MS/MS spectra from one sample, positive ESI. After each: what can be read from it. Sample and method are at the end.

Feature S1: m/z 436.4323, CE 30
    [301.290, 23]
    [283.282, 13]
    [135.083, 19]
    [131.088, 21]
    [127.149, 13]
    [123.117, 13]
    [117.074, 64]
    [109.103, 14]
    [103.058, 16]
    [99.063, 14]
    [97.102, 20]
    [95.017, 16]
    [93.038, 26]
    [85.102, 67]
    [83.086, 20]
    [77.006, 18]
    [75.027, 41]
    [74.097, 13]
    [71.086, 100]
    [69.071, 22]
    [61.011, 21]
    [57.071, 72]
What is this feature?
Fragments with one fitting formula: 97.102 C7H13+, 85.102 C6H13+, 83.086 C6H11+, 74.097 C4H12N+, 71.086 C5H11+, 69.071 C5H9+. Formula: undetermined. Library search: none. It comes off at 16.0 min.

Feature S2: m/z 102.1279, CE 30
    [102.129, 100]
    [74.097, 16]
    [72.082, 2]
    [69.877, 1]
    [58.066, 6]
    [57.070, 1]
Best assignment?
Likely Triethylamine, CCN(CC)CC (C6H15N, [M+H]+). Likely class: Organonitrogen compounds. Estimated probability 0.77. It comes off at 16.1 min.
Ranked candidates for C6H15N [M+H]+: 0.77 Triethylamine, CCN(CC)CC; 0.23 not listed
Peak assignments: 102.129 = precursor; 74.097 = C4H12N+ loss of C2H4; 72.082 = C4H10N+ loss of C2H6; 58.066 = C3H8N+ loss of C3H8

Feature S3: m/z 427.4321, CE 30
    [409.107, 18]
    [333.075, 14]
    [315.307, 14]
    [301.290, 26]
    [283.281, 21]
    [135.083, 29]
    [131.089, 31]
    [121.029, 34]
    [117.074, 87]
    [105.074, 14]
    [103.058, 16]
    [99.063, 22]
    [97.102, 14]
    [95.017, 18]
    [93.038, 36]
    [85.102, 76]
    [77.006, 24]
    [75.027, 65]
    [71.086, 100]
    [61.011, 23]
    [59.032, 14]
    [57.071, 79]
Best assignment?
Fragments with one fitting formula: 97.102 C7H13+, 85.102 C6H13+, 71.086 C5H11+. Formula: undetermined. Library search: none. It comes off at 16.1 min.

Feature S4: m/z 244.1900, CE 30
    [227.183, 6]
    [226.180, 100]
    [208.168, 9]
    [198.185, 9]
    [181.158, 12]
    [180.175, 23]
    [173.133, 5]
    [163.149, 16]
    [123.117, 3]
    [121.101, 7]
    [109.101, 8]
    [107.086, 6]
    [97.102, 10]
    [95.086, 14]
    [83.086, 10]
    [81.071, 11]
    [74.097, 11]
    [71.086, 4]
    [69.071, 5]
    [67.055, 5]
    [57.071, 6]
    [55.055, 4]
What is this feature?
Likely formula C13H25NO3 ([M+H]+, ion C13H26NO3+). It comes off at 16.1 min.

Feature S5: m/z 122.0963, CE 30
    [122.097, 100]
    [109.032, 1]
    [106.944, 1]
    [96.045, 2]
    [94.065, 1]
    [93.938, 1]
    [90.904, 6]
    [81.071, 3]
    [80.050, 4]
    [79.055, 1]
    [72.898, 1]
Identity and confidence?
The ion is C8H12N+. It comes off at 16.1 min.

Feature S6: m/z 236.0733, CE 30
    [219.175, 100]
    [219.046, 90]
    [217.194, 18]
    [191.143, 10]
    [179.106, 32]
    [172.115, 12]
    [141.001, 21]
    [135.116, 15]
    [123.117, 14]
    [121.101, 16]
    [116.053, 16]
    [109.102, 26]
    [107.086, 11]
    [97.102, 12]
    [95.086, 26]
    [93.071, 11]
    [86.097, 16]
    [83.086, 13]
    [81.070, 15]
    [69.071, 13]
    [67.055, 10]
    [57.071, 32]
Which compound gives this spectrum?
Tentative composition C12H14NO2S+. It comes off at 16.1 min.

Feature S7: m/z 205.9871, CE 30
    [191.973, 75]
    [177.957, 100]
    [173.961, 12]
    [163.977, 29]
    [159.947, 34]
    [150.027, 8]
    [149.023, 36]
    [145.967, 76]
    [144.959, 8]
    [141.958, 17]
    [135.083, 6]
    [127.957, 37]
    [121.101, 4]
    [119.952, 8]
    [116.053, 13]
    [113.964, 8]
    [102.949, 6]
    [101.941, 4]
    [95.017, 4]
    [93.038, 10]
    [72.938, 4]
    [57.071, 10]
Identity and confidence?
Reads as inorganic or metal-containing ion. Estimated probability 0.80. It comes off at 16.1 min.

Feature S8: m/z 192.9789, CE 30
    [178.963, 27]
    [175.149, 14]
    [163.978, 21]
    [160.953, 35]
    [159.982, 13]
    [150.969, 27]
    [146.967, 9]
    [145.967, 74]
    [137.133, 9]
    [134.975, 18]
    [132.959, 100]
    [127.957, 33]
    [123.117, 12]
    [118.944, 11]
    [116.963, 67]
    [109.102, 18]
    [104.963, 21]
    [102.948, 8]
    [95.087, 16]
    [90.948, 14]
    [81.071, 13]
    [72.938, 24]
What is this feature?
Reads as inorganic or metal-containing ion. Estimated probability 0.80. It comes off at 16.1 min.

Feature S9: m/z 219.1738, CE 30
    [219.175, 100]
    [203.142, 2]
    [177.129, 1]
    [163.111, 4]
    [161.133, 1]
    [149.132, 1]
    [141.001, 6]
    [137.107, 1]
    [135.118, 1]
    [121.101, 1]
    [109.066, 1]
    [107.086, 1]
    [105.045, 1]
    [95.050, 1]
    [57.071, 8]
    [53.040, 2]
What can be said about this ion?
Tentative composition C15H23O+. Estimated probability 0.66. It comes off at 16.1 min.
Ranked candidates for C15H22O [M+H]+: 0.17 3,5-Di-tert-butylbenzaldehyde, CC(C)(C)c1cc(C=O)cc(C(C)(C)C)c1; 0.09 C=C1C=C(C(C)(C)C)C(=O)C(C(C)(C)C)=C1; 0.74 not listed
Peak assignments: 219.175 = precursor; 177.129 = C12H17O+ loss of C3H6; 161.133 = C12H17+ loss of C3H6O; 149.132 = C11H17+ loss of C4H6O; 135.118 = C10H15+ loss of C5H8O; 121.101 = C9H13+ loss of C6H10O; 109.066 = C7H9O+ loss of C8H14; 107.086 = C8H11+ loss of C7H12O; 95.050 = C6H7O+ loss of C9H16; 57.071 = C4H9+ loss of C11H14O; 53.040 = C4H5+ loss of C11H18O

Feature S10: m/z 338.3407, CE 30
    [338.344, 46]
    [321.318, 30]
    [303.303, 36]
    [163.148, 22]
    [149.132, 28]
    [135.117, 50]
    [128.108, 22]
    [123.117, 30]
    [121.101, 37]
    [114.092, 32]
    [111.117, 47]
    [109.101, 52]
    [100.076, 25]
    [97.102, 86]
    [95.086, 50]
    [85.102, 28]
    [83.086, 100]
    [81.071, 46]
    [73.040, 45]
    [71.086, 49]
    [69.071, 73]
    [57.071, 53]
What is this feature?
Likely formula C22H43NO ([M+H]+, ion C22H44NO+). Likely class: Fatty Acyls. Estimated probability 0.94. It comes off at 16.1 min.
Peak assignments: 338.344 = precursor; 163.148 = C12H19+ loss of C10H25NO; 135.117 = C10H15+; 128.108 = C7H14NO+; 123.117 = C9H15+; 121.101 = C9H13+; 114.092 = C6H12NO+; 111.117 = C8H15+; 109.101 = C8H13+; 100.076 = C5H10NO+; 97.102 = C7H13+; 95.086 = C7H11+; 85.102 = C6H13+; 83.086 = C6H11+; 81.071 = C6H9+; 71.086 = C5H11+; 69.071 = C5H9+; 57.071 = C4H9+

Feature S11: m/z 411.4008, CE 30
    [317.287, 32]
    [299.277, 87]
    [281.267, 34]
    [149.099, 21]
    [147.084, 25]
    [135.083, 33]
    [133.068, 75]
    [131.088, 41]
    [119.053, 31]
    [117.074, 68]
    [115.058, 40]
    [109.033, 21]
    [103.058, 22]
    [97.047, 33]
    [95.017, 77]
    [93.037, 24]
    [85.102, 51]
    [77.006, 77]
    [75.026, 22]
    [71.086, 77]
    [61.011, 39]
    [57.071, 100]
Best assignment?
Fragments with one fitting formula: 85.102 C6H13+, 71.086 C5H11+. Formula: undetermined. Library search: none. It comes off at 16.1 min.

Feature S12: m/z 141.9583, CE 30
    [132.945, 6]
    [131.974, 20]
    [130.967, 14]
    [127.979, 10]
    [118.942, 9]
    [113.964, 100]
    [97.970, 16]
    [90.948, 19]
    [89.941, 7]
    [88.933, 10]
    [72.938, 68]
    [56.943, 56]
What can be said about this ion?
Reads as inorganic or metal-containing ion. Estimated probability 0.80. It comes off at 16.2 min.

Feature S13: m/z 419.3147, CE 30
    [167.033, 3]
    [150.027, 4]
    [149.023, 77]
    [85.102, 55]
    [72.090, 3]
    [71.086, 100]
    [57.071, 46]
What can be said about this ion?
Fragments with one fitting formula: 85.102 C6H13+, 71.086 C5H11+. Formula: undetermined. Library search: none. It comes off at 16.2 min.

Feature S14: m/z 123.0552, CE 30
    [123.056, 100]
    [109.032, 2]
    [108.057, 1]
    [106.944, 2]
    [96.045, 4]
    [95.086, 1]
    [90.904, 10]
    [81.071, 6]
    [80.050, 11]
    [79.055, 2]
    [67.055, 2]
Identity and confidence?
Likely Nicotinamide, NC(=O)c1cccnc1 (C6H6N2O, [M+H]+). It comes off at 16.2 min.

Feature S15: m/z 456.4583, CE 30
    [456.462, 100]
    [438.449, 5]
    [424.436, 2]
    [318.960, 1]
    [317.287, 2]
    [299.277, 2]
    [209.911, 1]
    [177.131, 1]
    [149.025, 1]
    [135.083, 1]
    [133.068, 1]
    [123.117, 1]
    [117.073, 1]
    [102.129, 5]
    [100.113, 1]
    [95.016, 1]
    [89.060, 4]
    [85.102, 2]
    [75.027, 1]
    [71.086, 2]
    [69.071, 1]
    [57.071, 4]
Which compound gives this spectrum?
Mass differences fit H2O to 438.449, CH4O to 424.436. Fragments with one fitting formula: 89.060 C4H9O2+, 85.102 C6H13+, 71.086 C5H11+, 69.071 C5H9+. Formula: undetermined. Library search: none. It comes off at 16.2 min.

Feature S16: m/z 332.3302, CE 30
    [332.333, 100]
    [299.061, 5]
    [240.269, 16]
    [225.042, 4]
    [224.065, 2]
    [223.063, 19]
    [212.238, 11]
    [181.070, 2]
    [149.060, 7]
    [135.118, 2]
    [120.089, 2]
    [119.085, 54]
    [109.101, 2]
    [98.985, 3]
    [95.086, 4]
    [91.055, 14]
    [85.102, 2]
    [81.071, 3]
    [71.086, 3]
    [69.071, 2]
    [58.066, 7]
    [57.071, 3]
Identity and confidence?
The ion is C23H42N+. This scan alone may not settle the call. Estimated probability 0.94. It comes off at 16.2 min.
Ranked candidates: 0.20 Benzyl-dimethyl-tetradecylammonium, CCCCCCCCCCCCCC[N+](C)(C)Cc1ccccc1 as [M]+; 0.07 3-benzyl-2-methyl-2-pentadecanamine, CCCCCCCCCCCCC(Cc1ccccc1)C(C)(C)N as [M+H]+; 0.03 Piptamine(antibiotic), CCCCCCCCCCCCCCCN(C)Cc1ccccc1 as [M+H]+; 0.70 not listed
Peak assignments: 332.333 = precursor; 240.269 = C16H34N+ loss of C7H8; 212.238 = C14H30N+ loss of C9H12; 119.085 = C9H11+; 109.101 = C8H13+; 95.086 = C7H11+; 91.055 = C7H7+; 85.102 = C6H13+; 81.071 = C6H9+; 71.086 = C5H11+; 58.066 = C3H8N+; 57.071 = C4H9+

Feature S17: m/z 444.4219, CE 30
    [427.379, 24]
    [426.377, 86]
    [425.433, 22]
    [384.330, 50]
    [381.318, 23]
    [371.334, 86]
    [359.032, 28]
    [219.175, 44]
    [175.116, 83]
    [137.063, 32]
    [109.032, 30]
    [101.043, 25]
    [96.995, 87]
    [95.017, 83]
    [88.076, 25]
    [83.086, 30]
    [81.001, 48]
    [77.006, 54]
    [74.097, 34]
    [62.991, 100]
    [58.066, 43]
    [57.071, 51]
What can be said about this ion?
Fragments with one fitting formula: 88.076 C4H10NO+, 83.086 C6H11+, 74.097 C4H12N+. Formula: undetermined. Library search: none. It comes off at 16.2 min.

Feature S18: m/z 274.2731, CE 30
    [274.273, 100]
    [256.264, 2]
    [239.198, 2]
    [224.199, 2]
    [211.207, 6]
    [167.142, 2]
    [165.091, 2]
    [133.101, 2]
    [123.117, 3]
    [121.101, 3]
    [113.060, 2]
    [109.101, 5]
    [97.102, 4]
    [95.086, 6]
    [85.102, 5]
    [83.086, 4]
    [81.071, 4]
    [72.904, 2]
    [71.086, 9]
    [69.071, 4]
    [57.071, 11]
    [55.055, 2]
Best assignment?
Mass differences fit H2O to 256.264. Fragments with one fitting formula: 85.102 C6H13+, 69.071 C5H9+. Formula: undetermined. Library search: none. It comes off at 16.2 min.

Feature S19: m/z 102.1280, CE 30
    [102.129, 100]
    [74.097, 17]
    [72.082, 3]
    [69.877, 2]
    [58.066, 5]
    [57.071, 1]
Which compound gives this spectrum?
Likely Triethylamine, CCN(CC)CC (C6H15N, [M+H]+). Likely class: Organonitrogen compounds. Estimated probability 0.77. It comes off at 16.2 min.
Ranked candidates for C6H15N [M+H]+: 0.77 Triethylamine, CCN(CC)CC; 0.23 not listed
Peak assignments: 102.129 = precursor; 74.097 = C4H12N+ loss of C2H4; 72.082 = C4H10N+ loss of C2H6; 58.066 = C3H8N+ loss of C3H8; 57.071 = C4H9+ loss of C2H7N

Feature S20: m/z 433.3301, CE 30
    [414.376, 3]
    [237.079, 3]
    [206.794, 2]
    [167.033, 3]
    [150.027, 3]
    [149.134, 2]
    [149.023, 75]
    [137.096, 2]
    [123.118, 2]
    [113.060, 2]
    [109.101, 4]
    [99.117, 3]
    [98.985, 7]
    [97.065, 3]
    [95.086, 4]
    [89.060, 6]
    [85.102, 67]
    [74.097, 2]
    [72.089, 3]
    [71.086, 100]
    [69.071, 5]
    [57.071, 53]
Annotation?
Likely formula C27H44O4 ([M+H]+, ion C27H45O4+). Estimated probability 0.90. It comes off at 16.2 min.
Ranked candidates for C27H44O4 [M+H]+: 0.14 CC(C)CCCCCCCOC(=O)c1ccccc1C(=O)OCCCCCCC(C)C; 0.09 2-O-decyl 1-O-nonyl benzene-1,2-dicarboxylate, CCCCCCCCCCOC(=O)c1ccccc1C(=O)OCCCCCCCCC; 0.77 not listed
Peak assignments: 149.023 = C8H5O3+; 109.101 = C8H13+; 85.102 = C6H13+; 71.086 = C5H11+; 69.071 = C5H9+; 57.071 = C4H9+

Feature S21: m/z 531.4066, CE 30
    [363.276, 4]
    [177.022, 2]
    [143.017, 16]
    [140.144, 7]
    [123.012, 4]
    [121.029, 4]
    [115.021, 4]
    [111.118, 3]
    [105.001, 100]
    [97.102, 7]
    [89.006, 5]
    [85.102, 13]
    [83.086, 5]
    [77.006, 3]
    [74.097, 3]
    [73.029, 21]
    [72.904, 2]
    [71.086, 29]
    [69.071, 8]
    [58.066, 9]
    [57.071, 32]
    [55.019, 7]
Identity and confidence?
Likely CCCCCCCCCCCCOC(=O)CCSCCC(=O)OCCCCCCC(O)CCCCC or a close isomer (C30H58O5S, [M+H]+). Likely class: Carboxylic acids and derivatives. Estimated probability 0.84. It comes off at 16.2 min.
Ranked candidates for C30H58O5S [M+H]+: 0.30 Didodecyl 3,3'-sulphinylbispropionate, CCCCCCCCCCCCOC(=O)CC[S+]([O-])CCC(=O)OCCCCCCCCCCCC; 0.05 CCCCCCCCCCCCOC(=O)CCSCCC(=O)OCCCCCCC(O)CCCCC; 0.04 CCCCCCCCCCCCOC(=O)CCSCC(O)C(=O)OCCCCCCCCCCCC; 0.03 CC(C)CCCCCCCCCOC(=O)CC[S+]([O-])CCC(=O)OCCCCCCCCCC(C)C (in silico); 0.03 CCCCCCCCCCCCOC(=O)CCSCCC(=O)OCCCCCCCCCCCCO (in silico); 0.55 not listed
Peak assignments: 143.017 = C6H7O2S+; 123.012 = C3H7O3S+; 121.029 = C7H5O2+; 115.021 = C5H7OS+; 105.001 = C3H5O2S+; 97.102 = C7H13+; 89.006 = C3H5OS+; 85.102 = C6H13+; 83.086 = C6H11+; 73.029 = C3H5O2+; 71.086 = C5H11+; 69.071 = C5H9+; 57.071 = C4H9+; 55.019 = C3H3O+

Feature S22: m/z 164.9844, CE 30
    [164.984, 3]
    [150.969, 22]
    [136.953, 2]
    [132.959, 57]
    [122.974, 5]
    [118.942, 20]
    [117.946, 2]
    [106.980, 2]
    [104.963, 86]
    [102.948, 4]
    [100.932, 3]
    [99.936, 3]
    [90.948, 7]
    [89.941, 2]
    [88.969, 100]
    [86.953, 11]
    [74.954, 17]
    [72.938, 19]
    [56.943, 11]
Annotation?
Reads as inorganic or metal-containing ion. Estimated probability 0.80. It comes off at 16.2 min.

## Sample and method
Sample origin: Homo sapiens
Instrument: Agilent 6545 QTOF
Genotype: control (empty vector)
Strain: MDA-MB-231
Material: breast cancer cells
Extract: 80% methanol
Run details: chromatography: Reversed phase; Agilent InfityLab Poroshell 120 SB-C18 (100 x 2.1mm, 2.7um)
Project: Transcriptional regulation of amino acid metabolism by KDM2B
